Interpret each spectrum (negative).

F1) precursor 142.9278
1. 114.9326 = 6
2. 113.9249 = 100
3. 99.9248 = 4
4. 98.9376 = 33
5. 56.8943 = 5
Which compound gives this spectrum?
Likely inorganic or metal-containing ion. Observed at 1144 s. Collision energy 21.5.

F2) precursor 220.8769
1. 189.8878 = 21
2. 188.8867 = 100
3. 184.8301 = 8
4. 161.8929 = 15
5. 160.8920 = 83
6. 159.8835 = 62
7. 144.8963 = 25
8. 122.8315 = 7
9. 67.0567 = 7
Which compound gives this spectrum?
Likely inorganic or metal-containing ion. Observed at 1140 s. Collision energy 21.5.

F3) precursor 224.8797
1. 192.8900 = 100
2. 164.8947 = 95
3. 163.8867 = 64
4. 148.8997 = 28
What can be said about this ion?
Likely inorganic or metal-containing ion. Observed at 1143 s. Collision energy 21.5.

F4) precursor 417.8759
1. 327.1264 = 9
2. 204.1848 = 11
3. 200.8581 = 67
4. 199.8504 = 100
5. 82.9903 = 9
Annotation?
Likely inorganic or metal-containing ion. Observed at 1146 s. Collision energy 21.5.

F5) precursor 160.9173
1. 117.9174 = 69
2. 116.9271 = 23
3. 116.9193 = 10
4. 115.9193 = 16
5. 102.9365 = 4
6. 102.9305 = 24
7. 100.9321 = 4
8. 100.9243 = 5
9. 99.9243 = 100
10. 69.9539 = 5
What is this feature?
Likely inorganic or metal-containing ion. The spectrum may be mixed. Observed at 1139 s. Collision energy 21.5.

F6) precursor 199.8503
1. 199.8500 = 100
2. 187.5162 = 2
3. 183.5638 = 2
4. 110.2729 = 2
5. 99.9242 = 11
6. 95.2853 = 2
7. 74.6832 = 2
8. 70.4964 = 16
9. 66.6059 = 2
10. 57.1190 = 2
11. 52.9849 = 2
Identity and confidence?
Likely inorganic or metal-containing ion. A better scan would help confirm this. Observed at 1149 s. Collision energy 21.5.

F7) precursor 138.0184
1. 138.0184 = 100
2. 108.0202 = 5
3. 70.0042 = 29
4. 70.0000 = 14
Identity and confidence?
Likely inorganic or metal-containing ion. A better scan would help confirm this. Observed at 1143 s. Collision energy 21.5.

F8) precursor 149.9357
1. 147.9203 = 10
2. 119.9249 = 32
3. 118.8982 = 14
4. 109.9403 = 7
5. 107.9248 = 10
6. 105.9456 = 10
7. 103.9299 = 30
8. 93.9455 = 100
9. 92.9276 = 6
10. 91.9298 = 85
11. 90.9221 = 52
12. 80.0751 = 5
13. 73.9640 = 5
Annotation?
Likely inorganic or metal-containing ion. Observed at 1146 s. Collision energy 21.5.

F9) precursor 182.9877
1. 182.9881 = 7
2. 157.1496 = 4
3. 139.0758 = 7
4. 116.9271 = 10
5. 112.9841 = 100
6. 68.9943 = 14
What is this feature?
Likely inorganic or metal-containing ion. Observed at 1140 s. Collision energy 21.5.

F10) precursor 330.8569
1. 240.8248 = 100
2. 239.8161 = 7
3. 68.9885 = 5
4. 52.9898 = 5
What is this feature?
Likely inorganic or metal-containing ion. A better scan would help confirm this. Observed at 1140 s. Collision energy 21.5.

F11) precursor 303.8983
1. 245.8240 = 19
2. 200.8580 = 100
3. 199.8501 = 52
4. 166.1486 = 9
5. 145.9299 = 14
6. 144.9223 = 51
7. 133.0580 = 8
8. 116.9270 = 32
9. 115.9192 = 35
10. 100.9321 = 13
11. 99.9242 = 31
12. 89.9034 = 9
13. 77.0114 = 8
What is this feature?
Likely inorganic or metal-containing ion. Observed at 1141 s. Collision energy 21.5.

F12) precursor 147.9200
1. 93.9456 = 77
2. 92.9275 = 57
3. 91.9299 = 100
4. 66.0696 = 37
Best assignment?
Likely inorganic or metal-containing ion. A better scan would help confirm this. Observed at 1150 s. Collision energy 21.5.

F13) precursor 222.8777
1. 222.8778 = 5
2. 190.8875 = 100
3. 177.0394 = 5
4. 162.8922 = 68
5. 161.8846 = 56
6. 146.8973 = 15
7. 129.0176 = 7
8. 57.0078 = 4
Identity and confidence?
Likely inorganic or metal-containing ion. Observed at 1142 s. Collision energy 21.5.

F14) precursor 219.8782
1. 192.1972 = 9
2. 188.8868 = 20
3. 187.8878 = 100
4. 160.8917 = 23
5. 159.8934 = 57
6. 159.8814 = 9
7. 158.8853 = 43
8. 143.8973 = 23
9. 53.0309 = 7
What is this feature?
Likely inorganic or metal-containing ion. Observed at 1140 s. Collision energy 21.5.

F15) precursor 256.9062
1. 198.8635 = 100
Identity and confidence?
Likely inorganic or metal-containing ion. A better scan would help confirm this. Observed at 1139 s. Collision energy 21.5.

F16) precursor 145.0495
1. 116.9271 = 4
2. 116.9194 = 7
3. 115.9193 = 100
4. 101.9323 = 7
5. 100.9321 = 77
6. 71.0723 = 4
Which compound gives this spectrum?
Likely inorganic or metal-containing ion. The spectrum may be mixed. Observed at 1141 s. Collision energy 21.5.

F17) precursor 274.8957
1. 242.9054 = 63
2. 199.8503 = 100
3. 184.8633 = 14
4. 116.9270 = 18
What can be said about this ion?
Likely inorganic or metal-containing ion. Observed at 1142 s. Collision energy 21.5.

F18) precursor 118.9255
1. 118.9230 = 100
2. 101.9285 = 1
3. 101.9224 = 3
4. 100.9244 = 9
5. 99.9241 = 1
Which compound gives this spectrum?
Likely inorganic or metal-containing ion. Observed at 1140 s. Collision energy 21.5.

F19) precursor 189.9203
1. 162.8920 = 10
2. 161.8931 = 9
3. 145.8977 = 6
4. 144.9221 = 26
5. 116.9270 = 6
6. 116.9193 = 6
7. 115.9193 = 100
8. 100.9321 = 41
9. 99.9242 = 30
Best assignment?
Likely inorganic or metal-containing ion. Observed at 1143 s. Collision energy 21.5.

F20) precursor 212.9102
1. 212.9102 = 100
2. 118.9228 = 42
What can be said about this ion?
Likely inorganic or metal-containing ion. Observed at 1140 s. Collision energy 21.5.

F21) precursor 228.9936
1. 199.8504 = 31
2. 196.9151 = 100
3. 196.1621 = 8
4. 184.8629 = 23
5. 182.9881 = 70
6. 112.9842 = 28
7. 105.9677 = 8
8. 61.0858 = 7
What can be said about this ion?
Likely inorganic or metal-containing ion. The spectrum may be mixed. Observed at 1148 s. Collision energy 21.5.

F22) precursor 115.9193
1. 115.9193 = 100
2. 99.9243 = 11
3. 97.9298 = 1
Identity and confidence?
Likely inorganic or metal-containing ion. A better scan would help confirm this. Observed at 1143 s. Collision energy 21.5.

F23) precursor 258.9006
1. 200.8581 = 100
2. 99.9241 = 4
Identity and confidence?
Likely inorganic or metal-containing ion. A better scan would help confirm this. Observed at 1146 s. Collision energy 21.5.

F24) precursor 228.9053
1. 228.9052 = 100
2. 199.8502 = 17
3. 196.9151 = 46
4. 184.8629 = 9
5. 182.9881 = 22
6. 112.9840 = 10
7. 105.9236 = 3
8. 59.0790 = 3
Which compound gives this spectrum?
Likely inorganic or metal-containing ion. Observed at 1143 s. Collision energy 21.5.

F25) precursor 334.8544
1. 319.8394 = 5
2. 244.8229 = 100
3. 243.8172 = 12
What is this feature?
Likely inorganic or metal-containing ion. Observed at 1142 s. Collision energy 21.5.

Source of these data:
Organism: Solanum lycopersicum
Acquired on: Thermo Q Exactive Plus Orbitrap
Preparation in this study: Roots ground in liquid nitrogen, extracted with isopropanol/chloroform/water plus EquiSPLASH standard; C30 reversed-phase UHPLC, Q Exactive Plus, data-dependent MS/MS, positive and negative mode.
Treatment: control (no waterlogging)
Strain: Moneymaker
Method: C30 reversed phase, negative mode
Material: roots
Extract: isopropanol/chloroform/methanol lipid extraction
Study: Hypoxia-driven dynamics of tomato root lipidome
